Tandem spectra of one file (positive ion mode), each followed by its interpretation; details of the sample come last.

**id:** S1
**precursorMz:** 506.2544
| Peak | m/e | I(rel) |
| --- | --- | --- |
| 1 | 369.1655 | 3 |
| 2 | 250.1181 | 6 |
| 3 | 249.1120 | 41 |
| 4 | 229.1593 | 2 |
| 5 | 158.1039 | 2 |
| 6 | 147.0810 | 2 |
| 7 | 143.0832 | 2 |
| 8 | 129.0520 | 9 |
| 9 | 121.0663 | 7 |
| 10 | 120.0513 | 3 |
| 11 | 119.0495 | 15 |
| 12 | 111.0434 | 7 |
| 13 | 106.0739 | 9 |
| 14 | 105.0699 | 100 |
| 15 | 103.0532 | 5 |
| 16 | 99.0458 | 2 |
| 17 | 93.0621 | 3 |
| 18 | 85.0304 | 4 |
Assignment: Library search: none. Formula: undetermined. Small ions: 111.0434 C6H7O2+, 105.0699 C8H9+. Retention time: 7.5 min.

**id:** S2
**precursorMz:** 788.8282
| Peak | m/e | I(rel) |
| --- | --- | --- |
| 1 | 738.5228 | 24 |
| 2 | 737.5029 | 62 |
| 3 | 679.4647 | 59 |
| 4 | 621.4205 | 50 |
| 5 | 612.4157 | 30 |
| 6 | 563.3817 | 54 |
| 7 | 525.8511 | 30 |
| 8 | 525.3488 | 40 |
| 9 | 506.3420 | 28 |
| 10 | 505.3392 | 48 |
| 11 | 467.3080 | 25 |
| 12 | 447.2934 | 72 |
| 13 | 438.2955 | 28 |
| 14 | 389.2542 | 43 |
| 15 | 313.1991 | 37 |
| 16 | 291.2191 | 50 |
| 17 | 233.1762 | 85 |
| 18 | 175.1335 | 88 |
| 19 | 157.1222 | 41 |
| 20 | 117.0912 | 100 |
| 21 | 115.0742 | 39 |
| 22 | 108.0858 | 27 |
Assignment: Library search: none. Formula: undetermined. Small ions: 157.1222 C9H17O2+, 117.0912 C6H13O2+. Retention time: 10.0 min.

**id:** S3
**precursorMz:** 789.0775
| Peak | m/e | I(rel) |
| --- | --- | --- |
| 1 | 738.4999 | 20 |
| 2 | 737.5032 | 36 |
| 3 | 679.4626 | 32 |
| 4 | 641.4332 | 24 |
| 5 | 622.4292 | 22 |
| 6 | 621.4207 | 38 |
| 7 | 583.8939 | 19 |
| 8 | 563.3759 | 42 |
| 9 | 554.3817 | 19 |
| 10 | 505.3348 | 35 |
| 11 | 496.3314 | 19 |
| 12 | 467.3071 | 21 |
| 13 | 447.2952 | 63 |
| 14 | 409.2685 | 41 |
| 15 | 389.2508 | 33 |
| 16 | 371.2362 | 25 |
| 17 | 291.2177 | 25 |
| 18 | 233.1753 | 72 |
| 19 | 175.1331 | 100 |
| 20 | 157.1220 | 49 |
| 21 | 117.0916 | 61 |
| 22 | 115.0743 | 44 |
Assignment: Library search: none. Formula: undetermined. Small ions: 157.1220 C9H17O2+. Retention time: 9.9 min.

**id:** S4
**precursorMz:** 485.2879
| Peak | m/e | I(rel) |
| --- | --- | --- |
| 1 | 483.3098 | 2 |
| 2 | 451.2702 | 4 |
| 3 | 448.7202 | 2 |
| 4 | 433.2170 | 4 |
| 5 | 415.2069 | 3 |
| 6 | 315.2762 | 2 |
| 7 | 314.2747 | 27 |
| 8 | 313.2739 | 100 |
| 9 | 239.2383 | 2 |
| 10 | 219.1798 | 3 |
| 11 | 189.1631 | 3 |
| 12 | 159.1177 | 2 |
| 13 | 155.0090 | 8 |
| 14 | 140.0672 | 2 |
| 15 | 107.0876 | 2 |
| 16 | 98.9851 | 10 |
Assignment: Likely the lipid LPG 16:0 (C22H45O9P, [M+H]+). This scan alone may not settle the call. Retention time: 6.9 min.
Peak formulas, by exact mass: 313.2739 C19H37O3+

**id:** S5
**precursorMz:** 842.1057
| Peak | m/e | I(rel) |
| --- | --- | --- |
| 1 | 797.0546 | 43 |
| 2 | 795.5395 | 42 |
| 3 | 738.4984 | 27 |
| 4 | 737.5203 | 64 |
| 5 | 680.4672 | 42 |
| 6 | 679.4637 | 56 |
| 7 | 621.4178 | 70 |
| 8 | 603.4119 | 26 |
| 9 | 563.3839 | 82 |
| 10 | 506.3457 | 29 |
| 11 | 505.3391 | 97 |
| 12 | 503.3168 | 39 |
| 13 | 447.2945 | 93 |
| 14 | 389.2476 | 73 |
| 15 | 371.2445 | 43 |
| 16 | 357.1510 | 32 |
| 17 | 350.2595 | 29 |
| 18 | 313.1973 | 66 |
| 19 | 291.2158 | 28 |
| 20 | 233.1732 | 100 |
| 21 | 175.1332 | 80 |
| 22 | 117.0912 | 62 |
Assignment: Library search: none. Formula: undetermined. Small ions: 117.0912 C6H13O2+. Retention time: 9.5 min.

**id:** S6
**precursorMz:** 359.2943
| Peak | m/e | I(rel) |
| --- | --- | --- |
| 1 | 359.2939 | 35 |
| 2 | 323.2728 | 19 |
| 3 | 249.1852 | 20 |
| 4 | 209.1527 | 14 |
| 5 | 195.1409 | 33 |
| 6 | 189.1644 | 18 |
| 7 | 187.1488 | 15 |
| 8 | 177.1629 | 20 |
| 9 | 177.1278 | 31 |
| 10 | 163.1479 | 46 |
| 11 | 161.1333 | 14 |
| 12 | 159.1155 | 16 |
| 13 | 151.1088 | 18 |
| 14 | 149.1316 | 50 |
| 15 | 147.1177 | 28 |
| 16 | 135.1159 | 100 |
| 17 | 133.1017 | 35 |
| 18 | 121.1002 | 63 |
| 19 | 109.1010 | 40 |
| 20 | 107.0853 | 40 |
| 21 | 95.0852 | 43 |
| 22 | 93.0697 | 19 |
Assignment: [M+H-H2O]+ of C24H40O3; a weak lead is Lithocholic acid, CC(CCC(=O)O)C1CCC2C3CCC4CC(O)CCC4(C)C3CCC12C or something close to it. Retention time: 6.9 min.
Peak formulas, by exact mass: 93.0697 C7H9+; 95.0852 C7H11+; 107.0853 C8H11+; 109.1010 C8H13+; 121.1002 C9H13+; 133.1017 C10H13+; 135.1159 C10H15+; 149.1316 C11H17+; 159.1155 C12H15+; 163.1479 C12H19+; 177.1278 C12H17O+; 177.1629 C13H21+; 209.1527 C13H21O2+; 249.1852 C16H25O2+; 323.2728 C24H35+; 359.2939 C24H39O2+ (precursor)
Candidates for C24H40O3 [M+H-H2O]+, with the chance of each: Lithocholic acid, CC(CCC(=O)O)C1CCC2C3CCC4CC(O)CCC4(C)C3CCC12C: 47%; CC(CCC(=O)O)C1CCC2C3CCC4CCCC(O)C4(C)C3CCC12C: 4%; CC(CCC1CCC2C3CCC4CC(O)CCC4(C)C3CCC12C)C(=O)O: 3%; something else: 46%

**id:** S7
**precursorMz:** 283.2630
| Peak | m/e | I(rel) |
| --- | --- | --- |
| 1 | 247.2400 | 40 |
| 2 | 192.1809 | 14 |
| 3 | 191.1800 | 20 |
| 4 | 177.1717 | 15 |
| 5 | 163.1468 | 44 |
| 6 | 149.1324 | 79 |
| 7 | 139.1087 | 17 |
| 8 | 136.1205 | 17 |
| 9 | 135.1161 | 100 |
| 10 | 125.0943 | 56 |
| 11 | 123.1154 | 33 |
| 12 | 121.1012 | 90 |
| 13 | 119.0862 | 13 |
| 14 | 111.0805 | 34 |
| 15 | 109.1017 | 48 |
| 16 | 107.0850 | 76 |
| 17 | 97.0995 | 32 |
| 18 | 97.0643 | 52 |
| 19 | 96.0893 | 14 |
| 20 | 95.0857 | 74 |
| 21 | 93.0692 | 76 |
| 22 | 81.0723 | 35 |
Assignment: Ion C18H35O2+, likely [M+H]+ of C18H34O2; structure open. Retention time: 7.1 min.
Peak formulas, by exact mass: 93.0692 C7H9+; 95.0857 C7H11+; 97.0643 C6H9O+; 107.0850 C8H11+; 109.1017 C8H13+; 111.0805 C7H11O+; 119.0862 C9H11+; 121.1012 C9H13+; 135.1161 C10H15+; 149.1324 C11H17+

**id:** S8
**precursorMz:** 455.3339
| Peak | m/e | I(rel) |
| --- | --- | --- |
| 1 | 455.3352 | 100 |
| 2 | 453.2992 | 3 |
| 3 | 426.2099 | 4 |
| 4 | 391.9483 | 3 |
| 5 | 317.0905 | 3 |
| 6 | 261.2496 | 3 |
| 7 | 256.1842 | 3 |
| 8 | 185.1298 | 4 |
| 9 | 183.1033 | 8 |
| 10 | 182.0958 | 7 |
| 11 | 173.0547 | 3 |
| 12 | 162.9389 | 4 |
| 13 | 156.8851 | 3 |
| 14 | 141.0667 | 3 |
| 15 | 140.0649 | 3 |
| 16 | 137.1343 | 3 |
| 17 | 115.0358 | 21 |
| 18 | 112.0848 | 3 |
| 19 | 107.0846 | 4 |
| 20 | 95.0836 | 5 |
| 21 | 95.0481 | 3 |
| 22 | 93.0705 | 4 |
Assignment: Tentative composition C24H48NaO6+. This scan alone may not settle the call. Retention time: 7.2 min.

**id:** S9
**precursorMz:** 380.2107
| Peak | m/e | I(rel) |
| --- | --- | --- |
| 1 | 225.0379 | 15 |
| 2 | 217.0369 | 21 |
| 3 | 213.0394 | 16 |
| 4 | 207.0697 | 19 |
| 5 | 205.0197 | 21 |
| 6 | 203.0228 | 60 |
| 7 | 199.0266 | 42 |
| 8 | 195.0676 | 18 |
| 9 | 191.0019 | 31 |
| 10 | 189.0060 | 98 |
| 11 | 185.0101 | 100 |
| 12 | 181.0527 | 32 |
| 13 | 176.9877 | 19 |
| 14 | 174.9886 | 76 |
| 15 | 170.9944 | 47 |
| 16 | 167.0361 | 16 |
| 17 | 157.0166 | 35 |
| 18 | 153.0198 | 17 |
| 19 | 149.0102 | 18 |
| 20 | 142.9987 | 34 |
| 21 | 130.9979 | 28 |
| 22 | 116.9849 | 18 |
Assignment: Reads as metal adduct ion. Retention time: 8.3 min.

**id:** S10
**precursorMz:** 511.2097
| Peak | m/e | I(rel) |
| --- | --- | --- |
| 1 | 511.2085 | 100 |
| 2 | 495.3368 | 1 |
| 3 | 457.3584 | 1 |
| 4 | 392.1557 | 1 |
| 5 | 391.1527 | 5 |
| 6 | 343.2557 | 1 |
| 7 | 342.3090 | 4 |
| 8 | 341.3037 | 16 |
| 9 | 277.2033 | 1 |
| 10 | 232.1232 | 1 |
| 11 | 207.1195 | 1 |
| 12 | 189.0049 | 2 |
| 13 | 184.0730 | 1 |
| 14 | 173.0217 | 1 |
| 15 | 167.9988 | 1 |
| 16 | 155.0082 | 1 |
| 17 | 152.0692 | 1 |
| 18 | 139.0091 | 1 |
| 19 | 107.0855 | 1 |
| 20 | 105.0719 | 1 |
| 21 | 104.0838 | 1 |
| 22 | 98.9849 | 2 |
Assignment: Tentative composition C30H32NaO6+. This ion alone may not settle the call. Retention time: 7.5 min.

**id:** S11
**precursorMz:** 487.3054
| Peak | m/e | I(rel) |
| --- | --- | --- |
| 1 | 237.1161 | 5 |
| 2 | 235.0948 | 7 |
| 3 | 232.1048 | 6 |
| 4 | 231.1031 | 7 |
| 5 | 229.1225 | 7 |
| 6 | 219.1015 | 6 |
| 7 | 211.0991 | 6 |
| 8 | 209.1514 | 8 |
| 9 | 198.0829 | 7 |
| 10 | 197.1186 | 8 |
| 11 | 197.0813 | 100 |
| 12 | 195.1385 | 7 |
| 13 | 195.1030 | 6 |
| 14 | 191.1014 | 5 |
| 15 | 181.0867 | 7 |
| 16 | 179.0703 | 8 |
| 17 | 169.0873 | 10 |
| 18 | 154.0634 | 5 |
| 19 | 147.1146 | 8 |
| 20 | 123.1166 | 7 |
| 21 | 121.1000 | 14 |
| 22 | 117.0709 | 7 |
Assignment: The ion is C29H43O6+. This scan alone may not settle the call. Retention time: 7.8 min.
Peak formulas, by exact mass: 121.1000 C9H13+; 123.1166 C9H15+; 179.0703 C10H11O3+; 197.0813 C10H13O4+; 219.1015 C13H15O3+; 229.1225 C15H17O2+

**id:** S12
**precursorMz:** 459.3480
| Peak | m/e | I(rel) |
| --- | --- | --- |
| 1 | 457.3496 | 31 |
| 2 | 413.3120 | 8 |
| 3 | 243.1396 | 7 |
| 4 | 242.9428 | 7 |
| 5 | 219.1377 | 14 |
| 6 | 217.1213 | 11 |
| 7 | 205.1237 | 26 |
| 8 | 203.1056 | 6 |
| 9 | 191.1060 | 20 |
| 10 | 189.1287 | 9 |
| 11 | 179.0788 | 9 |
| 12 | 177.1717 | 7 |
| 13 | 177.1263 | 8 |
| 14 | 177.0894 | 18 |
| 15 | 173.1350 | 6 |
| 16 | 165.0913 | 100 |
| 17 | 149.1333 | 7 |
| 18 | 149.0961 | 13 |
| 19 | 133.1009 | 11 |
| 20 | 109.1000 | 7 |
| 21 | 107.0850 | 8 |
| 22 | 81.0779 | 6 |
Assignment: The ion is C29H47O4+. This scan alone may not settle the call. Retention time: 8.0 min.
Peak formulas, by exact mass: 107.0850 C8H11+; 109.1000 C8H13+; 133.1009 C10H13+; 149.0961 C10H13O+; 165.0913 C10H13O2+; 177.1263 C12H17O+; 191.1060 C12H15O2+; 203.1056 C13H15O2+; 217.1213 C14H17O2+; 219.1377 C14H19O2+

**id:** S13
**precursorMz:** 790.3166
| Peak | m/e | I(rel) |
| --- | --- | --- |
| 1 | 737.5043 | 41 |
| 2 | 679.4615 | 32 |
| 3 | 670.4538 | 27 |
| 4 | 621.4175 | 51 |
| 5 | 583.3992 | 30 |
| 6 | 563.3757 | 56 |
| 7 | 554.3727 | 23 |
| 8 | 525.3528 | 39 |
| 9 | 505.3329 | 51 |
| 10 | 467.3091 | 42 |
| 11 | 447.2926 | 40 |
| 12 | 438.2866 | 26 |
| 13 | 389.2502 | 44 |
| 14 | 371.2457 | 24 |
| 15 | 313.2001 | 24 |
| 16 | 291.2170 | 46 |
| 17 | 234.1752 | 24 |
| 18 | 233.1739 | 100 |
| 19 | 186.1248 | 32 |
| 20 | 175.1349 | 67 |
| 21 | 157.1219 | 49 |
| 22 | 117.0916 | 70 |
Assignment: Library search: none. Formula: undetermined. Small ions: 157.1219 C9H17O2+. Retention time: 9.7 min.

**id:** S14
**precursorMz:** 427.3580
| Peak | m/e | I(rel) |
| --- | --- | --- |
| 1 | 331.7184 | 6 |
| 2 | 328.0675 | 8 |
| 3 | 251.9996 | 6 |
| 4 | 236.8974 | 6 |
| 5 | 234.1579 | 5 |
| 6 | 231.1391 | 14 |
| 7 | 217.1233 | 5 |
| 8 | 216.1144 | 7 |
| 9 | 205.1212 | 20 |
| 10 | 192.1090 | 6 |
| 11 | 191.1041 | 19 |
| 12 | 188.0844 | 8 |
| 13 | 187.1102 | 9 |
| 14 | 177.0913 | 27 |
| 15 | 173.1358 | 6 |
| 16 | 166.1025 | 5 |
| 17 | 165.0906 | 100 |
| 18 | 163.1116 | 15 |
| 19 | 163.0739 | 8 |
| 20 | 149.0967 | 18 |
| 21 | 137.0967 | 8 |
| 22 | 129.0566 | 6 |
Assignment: Ion C29H47O2+, likely [M+H]+ of C29H46O2; structure open. This scan alone may not settle the call. Retention time: 8.1 min.
Peak formulas, by exact mass: 137.0967 C9H13O+; 149.0967 C10H13O+; 163.1116 C11H15O+; 165.0906 C10H13O2+; 177.0913 C11H13O2+; 205.1212 C13H17O2+

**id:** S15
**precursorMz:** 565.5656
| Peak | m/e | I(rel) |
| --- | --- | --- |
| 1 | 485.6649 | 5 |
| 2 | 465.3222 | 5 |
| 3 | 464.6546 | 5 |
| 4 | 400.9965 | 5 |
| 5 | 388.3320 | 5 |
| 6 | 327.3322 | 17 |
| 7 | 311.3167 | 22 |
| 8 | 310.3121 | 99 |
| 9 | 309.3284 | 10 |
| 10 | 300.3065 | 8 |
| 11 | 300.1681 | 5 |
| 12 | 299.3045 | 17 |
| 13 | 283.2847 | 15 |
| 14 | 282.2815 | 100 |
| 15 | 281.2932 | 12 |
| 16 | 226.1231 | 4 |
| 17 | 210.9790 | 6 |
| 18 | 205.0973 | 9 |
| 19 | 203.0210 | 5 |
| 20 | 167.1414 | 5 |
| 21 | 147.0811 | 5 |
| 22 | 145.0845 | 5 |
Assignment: The ion is C36H73N2O2+. This scan alone may not settle the call. Retention time: 8.9 min.

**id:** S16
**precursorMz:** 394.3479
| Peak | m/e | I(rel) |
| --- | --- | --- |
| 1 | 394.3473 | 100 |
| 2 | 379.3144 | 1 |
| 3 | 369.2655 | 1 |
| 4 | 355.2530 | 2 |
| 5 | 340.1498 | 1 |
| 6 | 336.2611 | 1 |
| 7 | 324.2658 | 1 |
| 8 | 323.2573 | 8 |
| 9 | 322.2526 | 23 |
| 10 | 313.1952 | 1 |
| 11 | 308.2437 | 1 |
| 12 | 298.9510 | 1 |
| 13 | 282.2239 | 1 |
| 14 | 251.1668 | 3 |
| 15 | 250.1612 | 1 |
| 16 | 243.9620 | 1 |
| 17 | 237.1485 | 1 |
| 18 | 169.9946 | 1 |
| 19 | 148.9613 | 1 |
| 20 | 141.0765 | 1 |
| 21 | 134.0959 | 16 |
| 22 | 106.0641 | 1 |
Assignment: [M+H]+ of C28H43N, probably DODPA, CC(C)(C)CC(C)(C)c1ccc(Nc2ccc(C(C)(C)CC(C)(C)C)cc2)cc1. This scan alone may not settle the call. Retention time: 9.7 min.
Peak formulas, by exact mass: 106.0641 C7H8N+; 134.0959 C9H12N+; 322.2526 C23H32N+ from *C(C)(C)c1ccc(Nc2ccc(C(C)(C)CC(C)(C)C)cc2)cc1; 394.3473 C28H44N+ (precursor)
Candidates for C28H43N [M+H]+, with the chance of each: DODPA, CC(C)(C)CC(C)(C)c1ccc(Nc2ccc(C(C)(C)CC(C)(C)C)cc2)cc1: 70%; CCC(C)CC(C)(C)c1ccc(Nc2ccc(C(C)(C)CC(C)(C)C)cc2)cc1: 4%; something else: 26%

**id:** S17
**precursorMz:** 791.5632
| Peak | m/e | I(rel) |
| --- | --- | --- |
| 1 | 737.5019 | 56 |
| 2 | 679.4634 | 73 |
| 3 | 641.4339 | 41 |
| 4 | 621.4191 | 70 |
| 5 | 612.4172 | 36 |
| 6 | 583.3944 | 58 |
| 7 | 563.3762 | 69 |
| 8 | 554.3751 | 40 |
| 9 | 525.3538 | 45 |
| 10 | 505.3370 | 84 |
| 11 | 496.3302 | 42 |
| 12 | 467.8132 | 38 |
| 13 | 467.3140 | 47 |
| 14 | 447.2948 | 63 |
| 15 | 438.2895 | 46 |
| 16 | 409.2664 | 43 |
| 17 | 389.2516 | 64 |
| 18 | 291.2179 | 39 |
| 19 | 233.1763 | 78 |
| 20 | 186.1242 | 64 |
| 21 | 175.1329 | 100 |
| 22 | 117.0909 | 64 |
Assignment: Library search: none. Formula: undetermined. Small ions: 117.0909 C6H13O2+. Retention time: 10.2 min.

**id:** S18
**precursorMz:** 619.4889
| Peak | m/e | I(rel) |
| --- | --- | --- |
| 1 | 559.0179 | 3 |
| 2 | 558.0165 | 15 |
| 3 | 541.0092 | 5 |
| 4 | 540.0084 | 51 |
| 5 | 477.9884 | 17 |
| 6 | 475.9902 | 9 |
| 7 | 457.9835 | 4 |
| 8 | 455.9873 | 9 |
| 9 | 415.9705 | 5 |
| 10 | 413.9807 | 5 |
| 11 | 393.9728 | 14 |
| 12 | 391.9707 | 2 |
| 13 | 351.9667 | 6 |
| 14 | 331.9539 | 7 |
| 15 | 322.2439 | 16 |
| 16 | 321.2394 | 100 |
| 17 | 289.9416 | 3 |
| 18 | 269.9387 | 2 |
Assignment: The ion is C36H68NaO6+. Some main peaks are unassigned, so the spectrum may be mixed. Retention time: 7.3 min.

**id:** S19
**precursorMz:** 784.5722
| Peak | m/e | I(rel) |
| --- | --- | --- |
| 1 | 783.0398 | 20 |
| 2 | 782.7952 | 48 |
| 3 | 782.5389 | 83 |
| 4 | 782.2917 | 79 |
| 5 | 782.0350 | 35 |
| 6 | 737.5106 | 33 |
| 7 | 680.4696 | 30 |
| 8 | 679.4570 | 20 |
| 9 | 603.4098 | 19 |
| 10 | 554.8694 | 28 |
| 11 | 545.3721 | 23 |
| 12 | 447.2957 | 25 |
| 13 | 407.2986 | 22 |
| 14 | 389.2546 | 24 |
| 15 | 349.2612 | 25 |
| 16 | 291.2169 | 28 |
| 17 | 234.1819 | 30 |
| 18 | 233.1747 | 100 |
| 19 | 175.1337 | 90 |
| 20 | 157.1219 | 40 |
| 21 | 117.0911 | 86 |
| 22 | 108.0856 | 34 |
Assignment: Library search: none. Formula: undetermined. Small ions: 157.1219 C9H17O2+, 117.0911 C6H13O2+. Retention time: 9.8 min.

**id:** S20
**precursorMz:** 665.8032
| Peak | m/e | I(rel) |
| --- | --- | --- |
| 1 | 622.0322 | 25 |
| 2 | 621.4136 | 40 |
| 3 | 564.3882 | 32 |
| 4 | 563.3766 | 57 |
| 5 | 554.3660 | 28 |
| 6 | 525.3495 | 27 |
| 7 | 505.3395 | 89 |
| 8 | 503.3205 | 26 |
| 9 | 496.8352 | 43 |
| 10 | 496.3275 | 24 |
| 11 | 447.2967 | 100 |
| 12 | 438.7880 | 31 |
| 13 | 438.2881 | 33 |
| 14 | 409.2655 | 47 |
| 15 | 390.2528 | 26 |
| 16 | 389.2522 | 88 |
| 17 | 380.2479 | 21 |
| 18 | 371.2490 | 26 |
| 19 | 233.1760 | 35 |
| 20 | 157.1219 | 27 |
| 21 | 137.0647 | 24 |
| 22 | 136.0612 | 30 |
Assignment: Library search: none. Formula: undetermined. Small ions: 157.1219 C9H17O2+, 136.0612 C5H6N5+. Possible markers: 136.0612 (protonated adenine). Retention time: 10.3 min.

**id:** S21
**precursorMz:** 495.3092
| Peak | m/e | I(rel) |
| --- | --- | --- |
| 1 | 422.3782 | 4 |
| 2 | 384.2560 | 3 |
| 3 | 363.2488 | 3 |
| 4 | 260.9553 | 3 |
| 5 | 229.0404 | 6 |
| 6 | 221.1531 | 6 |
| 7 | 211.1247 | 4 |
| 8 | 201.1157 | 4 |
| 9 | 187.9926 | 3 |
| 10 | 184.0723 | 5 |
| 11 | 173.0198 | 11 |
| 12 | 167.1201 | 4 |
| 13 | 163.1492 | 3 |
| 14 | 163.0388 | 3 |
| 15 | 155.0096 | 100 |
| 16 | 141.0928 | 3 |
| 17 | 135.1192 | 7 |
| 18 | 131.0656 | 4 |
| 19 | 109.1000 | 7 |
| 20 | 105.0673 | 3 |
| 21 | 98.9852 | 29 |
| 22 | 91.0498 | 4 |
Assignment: Tentative composition C24H48O8P+. This scan alone may not settle the call. Retention time: 7.1 min.
Peak formulas, by exact mass: 109.1000 C8H13+; 155.0096 C3H8O5P+; 173.0198 C3H10O6P+; 221.1531 C14H21O2+

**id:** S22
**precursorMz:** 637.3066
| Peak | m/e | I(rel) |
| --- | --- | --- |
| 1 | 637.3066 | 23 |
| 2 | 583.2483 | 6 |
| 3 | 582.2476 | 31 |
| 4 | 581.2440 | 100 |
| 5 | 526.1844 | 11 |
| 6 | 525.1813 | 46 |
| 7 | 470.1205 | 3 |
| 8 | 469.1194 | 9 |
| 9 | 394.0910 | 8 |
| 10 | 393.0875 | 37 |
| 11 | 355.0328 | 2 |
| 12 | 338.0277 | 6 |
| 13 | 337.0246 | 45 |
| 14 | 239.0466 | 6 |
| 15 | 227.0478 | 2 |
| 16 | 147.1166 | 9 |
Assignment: Tentative composition C33H51O8P2+. Retention time: 8.1 min.

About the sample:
Sample origin: Mus musculus
MS platform: impact
Run details: health: healthy; method: C18 RP-UHPLC, Bruker Maxis Impact, positive ESI; material: caecum tissue; extract: methanol-water (1:1)
Dataset: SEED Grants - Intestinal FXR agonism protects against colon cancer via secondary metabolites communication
